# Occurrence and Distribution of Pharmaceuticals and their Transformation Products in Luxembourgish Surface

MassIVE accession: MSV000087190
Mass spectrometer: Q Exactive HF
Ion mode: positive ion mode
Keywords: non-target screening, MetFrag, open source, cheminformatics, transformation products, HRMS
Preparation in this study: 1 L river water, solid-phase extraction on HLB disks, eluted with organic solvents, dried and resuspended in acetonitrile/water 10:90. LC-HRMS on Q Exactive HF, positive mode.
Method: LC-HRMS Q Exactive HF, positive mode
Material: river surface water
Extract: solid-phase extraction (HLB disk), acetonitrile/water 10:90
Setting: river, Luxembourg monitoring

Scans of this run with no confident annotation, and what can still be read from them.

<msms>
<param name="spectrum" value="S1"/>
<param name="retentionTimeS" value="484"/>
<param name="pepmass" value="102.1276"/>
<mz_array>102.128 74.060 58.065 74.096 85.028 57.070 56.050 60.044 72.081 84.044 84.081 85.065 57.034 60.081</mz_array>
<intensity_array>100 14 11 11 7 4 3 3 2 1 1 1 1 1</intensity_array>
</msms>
The ion is C6H16N+.

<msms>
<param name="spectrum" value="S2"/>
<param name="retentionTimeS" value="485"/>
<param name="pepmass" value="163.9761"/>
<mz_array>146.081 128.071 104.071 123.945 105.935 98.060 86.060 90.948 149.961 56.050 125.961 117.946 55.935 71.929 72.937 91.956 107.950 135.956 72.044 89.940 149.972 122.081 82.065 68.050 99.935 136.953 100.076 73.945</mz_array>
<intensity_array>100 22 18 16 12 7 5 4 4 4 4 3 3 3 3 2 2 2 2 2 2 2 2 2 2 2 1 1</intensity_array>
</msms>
Likely inorganic or metal-containing ion. A better scan would help confirm this.

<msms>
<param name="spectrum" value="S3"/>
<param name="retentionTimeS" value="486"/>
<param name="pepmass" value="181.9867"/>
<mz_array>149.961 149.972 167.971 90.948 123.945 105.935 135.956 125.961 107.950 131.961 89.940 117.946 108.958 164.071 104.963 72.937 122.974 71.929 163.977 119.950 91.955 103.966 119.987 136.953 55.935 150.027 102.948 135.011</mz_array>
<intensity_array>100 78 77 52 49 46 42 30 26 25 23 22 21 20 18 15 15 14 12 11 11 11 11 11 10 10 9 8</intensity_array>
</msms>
Likely inorganic or metal-containing ion.
